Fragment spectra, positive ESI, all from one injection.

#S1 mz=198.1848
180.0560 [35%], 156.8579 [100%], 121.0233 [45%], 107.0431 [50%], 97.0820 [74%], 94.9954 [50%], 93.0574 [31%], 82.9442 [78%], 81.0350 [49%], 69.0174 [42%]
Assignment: Ion formula probably C12H24NO+. Much of the strong signal is not assigned to this ion. Elutes at 2510 s. CE 35.

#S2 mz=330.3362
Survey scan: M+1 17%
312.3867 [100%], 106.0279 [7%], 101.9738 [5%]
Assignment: Ion formula probably C20H44NO2+. Much of the strong signal is not assigned to this ion. Elutes at 2434 s. CE 35.

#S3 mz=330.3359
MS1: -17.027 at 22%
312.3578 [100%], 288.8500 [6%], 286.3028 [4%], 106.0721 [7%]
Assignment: Ion formula probably C20H44NO2+. Much of the strong signal is not assigned to this ion. Elutes at 2405 s. CE 35.

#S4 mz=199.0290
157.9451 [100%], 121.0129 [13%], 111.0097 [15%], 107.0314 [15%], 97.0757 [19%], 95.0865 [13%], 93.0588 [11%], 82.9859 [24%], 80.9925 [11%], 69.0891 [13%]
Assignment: No confident match or formula. The spectrum may be mixed. Elutes at 2420 s. CE 35.

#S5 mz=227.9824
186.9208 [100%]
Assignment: Likely inorganic or metal-containing ion. Elutes at 2245 s. CE 35.

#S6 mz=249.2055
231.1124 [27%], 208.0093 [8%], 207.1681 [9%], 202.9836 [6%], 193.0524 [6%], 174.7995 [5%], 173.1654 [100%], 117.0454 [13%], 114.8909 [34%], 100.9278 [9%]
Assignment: By mass alone: 173.1654 C9H21N2O+. Elutes at 2405 s. CE 35.

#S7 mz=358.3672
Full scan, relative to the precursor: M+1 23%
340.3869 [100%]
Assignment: Ion formula probably C22H48NO2+. Much of the strong signal is not assigned to this ion. Elutes at 2366 s. CE 35.

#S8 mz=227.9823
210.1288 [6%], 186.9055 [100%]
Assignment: Likely inorganic or metal-containing ion. Elutes at 2300 s. CE 35.

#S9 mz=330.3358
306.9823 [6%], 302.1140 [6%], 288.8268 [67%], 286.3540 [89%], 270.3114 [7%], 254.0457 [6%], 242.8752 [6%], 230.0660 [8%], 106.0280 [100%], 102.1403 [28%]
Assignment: Ion formula probably C20H44NO2+. Much of the strong signal is not assigned to this ion. Elutes at 2488 s. CE 35.

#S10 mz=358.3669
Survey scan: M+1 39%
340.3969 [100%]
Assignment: Ion formula probably C22H48NO2+. This scan alone may not settle the call. Much of the strong signal is not assigned to this ion. Elutes at 2215 s. CE 35.

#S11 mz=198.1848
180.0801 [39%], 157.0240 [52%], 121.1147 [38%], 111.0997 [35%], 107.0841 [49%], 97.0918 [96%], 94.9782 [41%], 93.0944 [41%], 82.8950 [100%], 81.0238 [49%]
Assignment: Ion formula probably C12H24NO+. Much of the strong signal is not assigned to this ion. The spectrum may be mixed. Elutes at 2407 s. CE 35.

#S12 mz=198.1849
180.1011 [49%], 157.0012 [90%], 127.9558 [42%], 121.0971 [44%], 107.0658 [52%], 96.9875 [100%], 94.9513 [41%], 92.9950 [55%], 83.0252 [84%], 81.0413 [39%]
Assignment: Ion formula probably C12H24NO+. Much of the strong signal is not assigned to this ion. Elutes at 2259 s. CE 35.

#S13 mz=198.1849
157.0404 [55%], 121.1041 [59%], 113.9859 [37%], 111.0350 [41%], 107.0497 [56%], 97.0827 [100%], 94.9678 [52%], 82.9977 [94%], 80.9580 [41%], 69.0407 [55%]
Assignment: Ion formula probably C12H24NO+. Much of the strong signal is not assigned to this ion. Elutes at 2185 s. CE 35.

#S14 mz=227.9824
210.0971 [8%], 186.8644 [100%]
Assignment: Likely inorganic or metal-containing ion. Elutes at 2476 s. CE 35.

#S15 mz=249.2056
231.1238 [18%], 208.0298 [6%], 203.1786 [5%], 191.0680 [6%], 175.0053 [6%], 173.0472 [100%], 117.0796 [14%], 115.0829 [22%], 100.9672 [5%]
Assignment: Likely inorganic or metal-containing ion. This scan alone may not settle the call. Elutes at 2199 s. CE 35.

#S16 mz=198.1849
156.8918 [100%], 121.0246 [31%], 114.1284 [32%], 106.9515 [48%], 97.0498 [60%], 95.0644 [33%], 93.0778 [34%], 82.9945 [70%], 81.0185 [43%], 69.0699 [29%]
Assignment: Ion formula probably C12H24NO+. Much of the strong signal is not assigned to this ion. Elutes at 2208 s. CE 35.

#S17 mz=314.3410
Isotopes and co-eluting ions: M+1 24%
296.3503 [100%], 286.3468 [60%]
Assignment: Ion formula probably C20H44NO+. This scan alone may not settle the call. Much of the strong signal is not assigned to this ion. Elutes at 2423 s. CE 35.

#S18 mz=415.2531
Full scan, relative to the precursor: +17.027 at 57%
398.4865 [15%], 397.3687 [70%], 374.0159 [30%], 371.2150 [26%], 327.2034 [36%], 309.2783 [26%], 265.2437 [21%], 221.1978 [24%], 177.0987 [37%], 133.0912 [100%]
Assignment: Ion formula probably C18H39O10+. Much of the strong signal is not assigned to this ion. Elutes at 2328 s. CE 35.

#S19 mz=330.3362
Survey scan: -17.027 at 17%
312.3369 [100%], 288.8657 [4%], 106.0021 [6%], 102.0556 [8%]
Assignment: Ion formula probably C20H44NO2+. Much of the strong signal is not assigned to this ion. Elutes at 2294 s. CE 35.

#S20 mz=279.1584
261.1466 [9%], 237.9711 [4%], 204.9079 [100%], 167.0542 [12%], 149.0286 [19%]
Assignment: Ion formula probably C16H23O4+. The call may need more than this one scan. Much of the strong signal is not assigned to this ion. Elutes at 2275 s. CE 35.

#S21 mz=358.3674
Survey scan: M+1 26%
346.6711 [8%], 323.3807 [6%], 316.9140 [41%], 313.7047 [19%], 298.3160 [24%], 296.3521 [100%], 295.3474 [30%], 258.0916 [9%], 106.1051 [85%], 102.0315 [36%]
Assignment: Ion formula probably C22H48NO2+. Much of the strong signal is not assigned to this ion. Elutes at 2393 s. CE 35.

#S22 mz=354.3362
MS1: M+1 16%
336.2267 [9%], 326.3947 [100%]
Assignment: Ion formula probably C22H44NO2+. This scan alone may not settle the call. Much of the strong signal is not assigned to this ion. Elutes at 2499 s. CE 35.

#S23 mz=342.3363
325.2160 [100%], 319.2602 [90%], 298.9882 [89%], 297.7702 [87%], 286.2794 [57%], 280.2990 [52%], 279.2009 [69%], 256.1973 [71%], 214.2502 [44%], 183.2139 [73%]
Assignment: Ion formula probably C21H44NO2+. Much of the strong signal is not assigned to this ion. Elutes at 2465 s. CE 35.

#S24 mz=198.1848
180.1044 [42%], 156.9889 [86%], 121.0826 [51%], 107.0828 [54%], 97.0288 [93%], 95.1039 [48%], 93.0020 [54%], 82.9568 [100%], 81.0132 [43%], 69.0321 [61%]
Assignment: Ion formula probably C12H24NO+. Much of the strong signal is not assigned to this ion. The spectrum may be mixed. Elutes at 2309 s. CE 35.

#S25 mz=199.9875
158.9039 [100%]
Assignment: Likely inorganic or metal-containing ion. The spectrum may be mixed. Elutes at 2259 s. CE 35.

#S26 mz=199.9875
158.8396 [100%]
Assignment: Likely inorganic or metal-containing ion. Elutes at 2510 s. CE 35.

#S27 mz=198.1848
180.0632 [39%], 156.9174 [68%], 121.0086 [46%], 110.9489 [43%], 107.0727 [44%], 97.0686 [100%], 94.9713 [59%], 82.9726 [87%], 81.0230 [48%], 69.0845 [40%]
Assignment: Ion formula probably C12H24NO+. Much of the strong signal is not assigned to this ion. Elutes at 2434 s. CE 35.

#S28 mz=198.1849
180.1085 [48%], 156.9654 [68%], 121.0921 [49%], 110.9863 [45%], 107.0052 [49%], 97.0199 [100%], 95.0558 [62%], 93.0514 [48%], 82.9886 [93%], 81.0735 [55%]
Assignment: Ion formula probably C12H24NO+. Much of the strong signal is not assigned to this ion. Elutes at 2537 s. CE 35.

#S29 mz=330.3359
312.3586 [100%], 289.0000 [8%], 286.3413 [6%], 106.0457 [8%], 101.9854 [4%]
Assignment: Ion formula probably C20H44NO2+. Much of the strong signal is not assigned to this ion. Elutes at 2334 s. CE 35.

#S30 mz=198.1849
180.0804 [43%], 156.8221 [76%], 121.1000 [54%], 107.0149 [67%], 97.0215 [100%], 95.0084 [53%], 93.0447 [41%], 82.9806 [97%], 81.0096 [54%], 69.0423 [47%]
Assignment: Ion formula probably C12H24NO+. Much of the strong signal is not assigned to this ion. Elutes at 2357 s. CE 35.

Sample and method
Mass spectrometer: LTQ-FT (Thermo Fisher Scientific)
This injection: blank injection
Title: LC-MS analysis of parsley
